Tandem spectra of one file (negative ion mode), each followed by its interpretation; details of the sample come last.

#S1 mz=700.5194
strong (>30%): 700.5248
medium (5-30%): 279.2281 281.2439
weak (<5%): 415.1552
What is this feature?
Best ion formula, uncertain: C39H75NO7P-. This scan alone may not settle the call. Observed at 141 s. Energy setting: 30.

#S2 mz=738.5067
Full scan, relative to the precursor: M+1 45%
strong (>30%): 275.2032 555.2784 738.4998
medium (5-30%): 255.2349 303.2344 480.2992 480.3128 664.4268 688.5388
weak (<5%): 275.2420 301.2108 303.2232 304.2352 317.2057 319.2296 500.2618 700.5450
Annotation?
Composition C41H73NO8P-; not identified further. Class: Glycerophospholipids. This scan alone may not settle the call. Observed at 141 s. Energy setting: 30.
Assigned peaks: 738.4998: C41H73NO8P- (precursor); 664.4268: C37H63NO7P-; 480.3128: C23H47NO7P-; 319.2296: C20H31O3-; 303.2344: C20H31O2-; 275.2032: C18H27O2-; 255.2349: C16H31O2-

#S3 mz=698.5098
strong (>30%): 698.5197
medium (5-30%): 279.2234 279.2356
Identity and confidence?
Probably PE O-34:3, C39H74NO7P, as [M-H]-. This scan alone may not settle the call. Observed at 141 s. Energy setting: 30.
Assigned peaks: 698.5197: C39H73NO7P- (precursor); 279.2356: C18H31O2-

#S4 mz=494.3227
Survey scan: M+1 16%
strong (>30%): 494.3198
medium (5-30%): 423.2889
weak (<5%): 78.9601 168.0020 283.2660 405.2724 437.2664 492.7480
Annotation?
Candidate ion formulas, none certain: C24H49NO7P- (score 0.76, explains 91%). Top candidate: [M-H]- of C24H50NO7P. If C24H49NO7P-: assigned ions: 437.2664 C21H42O7P-, 423.2889 C21H44O6P-, 283.2660 C18H35O2-, 78.9601 O3P-. Observed at 142 s. Energy setting: 30.

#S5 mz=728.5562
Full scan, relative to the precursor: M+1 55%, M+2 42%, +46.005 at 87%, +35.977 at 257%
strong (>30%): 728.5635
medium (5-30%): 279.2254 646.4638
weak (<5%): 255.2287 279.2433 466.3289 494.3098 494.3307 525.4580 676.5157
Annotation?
Best ion formula, uncertain: C41H79NO7P-. Observed at 142 s. Energy setting: 30.
Assigned peaks: 728.5635: C41H79NO7P- (precursor); 494.3307: C24H49NO7P-; 466.3289: C23H49NO6P-

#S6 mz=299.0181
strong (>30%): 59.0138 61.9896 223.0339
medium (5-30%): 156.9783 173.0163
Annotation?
By mass alone: 59.0138 C2H3O2-. Candidate ion formulas, none certain: C9H8N4O6P- (score 0.50, explains 100%). Observed at 143 s. Energy setting: 30.

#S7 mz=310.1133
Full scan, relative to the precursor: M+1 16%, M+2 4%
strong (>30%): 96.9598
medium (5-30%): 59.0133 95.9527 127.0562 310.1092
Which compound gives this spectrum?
By mass alone: 59.0133 C2H3O2-. Candidate ion formulas, none certain: C15H20NO4S- (score 0.30, explains 100%). Observed at 143 s. Energy setting: 30.

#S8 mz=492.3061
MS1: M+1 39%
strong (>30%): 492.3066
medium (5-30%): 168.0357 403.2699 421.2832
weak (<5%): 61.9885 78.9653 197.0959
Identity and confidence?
Candidate ion formulas, none certain: C24H47NO7P- (score 0.63, explains 92%). Observed at 143 s. Energy setting: 30.

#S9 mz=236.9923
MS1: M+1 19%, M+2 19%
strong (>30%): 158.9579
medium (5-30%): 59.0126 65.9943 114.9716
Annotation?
Reads as inorganic or metal-containing ion. Observed at 143 s. Energy setting: 30.

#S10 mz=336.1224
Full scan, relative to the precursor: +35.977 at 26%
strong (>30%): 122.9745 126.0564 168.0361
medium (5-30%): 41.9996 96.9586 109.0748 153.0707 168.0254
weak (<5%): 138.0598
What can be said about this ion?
Candidate ion formulas, none certain: C12H22N3O6S- (score 0.21, explains 92%). Observed at 143 s. Energy setting: 30.

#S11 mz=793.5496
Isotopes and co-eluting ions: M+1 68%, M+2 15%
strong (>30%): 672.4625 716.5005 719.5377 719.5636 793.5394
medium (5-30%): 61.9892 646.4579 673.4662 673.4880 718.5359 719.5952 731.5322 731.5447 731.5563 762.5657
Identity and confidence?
Best ion formula, uncertain: C45H79NO8P-. The selected precursor is its M+1 isotope peak. Observed at 144 s. Energy setting: 30.

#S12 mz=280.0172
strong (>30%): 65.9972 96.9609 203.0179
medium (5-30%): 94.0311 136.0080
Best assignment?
Unknown. The spectrum may be mixed. Observed at 145 s. Energy setting: 30.

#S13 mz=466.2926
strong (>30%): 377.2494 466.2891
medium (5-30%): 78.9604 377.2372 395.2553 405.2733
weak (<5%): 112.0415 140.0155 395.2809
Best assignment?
Candidate ion formulas, none certain: C22H45NO7P- (score 0.57, explains 100%). Top candidate: [M-H]- of C22H46NO7P. If C22H45NO7P-: main product ions: 395.2553 C19H40O6P-, 112.0415 C5H6NO2-, 78.9604 O3P-. The spectrum may be mixed. Observed at 145 s. Energy setting: 30.

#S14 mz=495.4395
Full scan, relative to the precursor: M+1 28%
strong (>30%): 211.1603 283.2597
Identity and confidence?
Best ion formula, uncertain: C31H59O4-. This scan alone may not settle the call. Much of the strong signal is not assigned to this ion. Observed at 146 s. Energy setting: 30.

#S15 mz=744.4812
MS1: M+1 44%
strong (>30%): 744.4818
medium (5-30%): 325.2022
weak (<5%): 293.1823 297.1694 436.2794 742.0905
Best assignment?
Tentatively CCCCCCCCCCCCCCC=COCC(COP(=O)(O)OCCN)OC(=O)CC=CCC1C(O)CC(O)C1C=CC(O)CCCCC or a related isomer (C39H72NO10P, [M-H]-). Class: Glycerophospholipids. Observed at 146 s. Energy setting: 30.
Candidates for C39H72NO10P [M-H]-, with the chance of each: CCCCCCCCCCCCCCC=COCC(COP(=O)(O)OCCN)OC(=O)CC=CCC1C(O)CC(O)C1C=CC(O)CCCCC (40%); CCCCCCCCCCCCCCC=COC(COC(=O)CC=CCC1C(O)CC(O)C1C=CC(O)CCCCC)COP(=O)(O)OCCN (37%); other (23%)
Assigned peaks: 744.4818: C39H71NO10P- (precursor); 436.2794: C21H43NO6P-; 325.2022: C18H29O5-; 297.1694: C16H25O5-

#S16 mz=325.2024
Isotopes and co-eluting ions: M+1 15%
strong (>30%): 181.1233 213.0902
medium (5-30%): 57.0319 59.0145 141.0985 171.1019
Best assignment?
Best ion formula, uncertain: C18H29O5-. This scan alone may not settle the call. Observed at 147 s. Energy setting: 30.

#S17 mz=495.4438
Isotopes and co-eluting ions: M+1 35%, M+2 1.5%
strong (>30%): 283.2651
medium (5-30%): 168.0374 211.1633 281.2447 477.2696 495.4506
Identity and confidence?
Likely formula C31H60O4 ([M-H]-, ion C31H59O4-). Class: Fatty Acyls. This scan alone may not settle the call. Observed at 147 s. Energy setting: 30.
Candidates for C31H60O4 [M-H]-, with the chance of each: 7-octadecanoyloxytridecanoic acid, CCCCCCCCCCCCCCCCCC(=O)OC(CCCCCC)CCCCCC(=O)O (43%); 3-octadecanoyloxytridecanoic acid, CCCCCCCCCCCCCCCCCC(=O)OC(CCCCCCCCCC)CC(=O)O (15%); other (42%)
Assigned peaks: 283.2651: C18H35O2-

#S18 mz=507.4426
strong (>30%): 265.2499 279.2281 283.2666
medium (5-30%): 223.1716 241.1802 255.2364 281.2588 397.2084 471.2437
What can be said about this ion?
Best ion formula, uncertain: C32H59O4-. This scan alone may not settle the call. Much of the strong signal is not assigned to this ion. The spectrum may be mixed. Observed at 147 s. Energy setting: 30.

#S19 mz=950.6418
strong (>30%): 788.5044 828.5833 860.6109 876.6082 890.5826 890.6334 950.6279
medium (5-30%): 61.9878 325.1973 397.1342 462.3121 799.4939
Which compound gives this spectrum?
Best ion formula, uncertain: C51H94NNaO11P-. Another ion of the same compound would help confirm this. The spectrum may be mixed. Observed at 148 s. Energy setting: 30.
Assigned peaks: 890.5826: C48H86NNaO10P-

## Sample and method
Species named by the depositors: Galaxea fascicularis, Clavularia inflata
MS platform: ABI Sciex 6600 TripleTOF
Material: whole coral holobiont
Time: 72 h
Treatment: control (27 °C)
Method: HILIC, negative mode
This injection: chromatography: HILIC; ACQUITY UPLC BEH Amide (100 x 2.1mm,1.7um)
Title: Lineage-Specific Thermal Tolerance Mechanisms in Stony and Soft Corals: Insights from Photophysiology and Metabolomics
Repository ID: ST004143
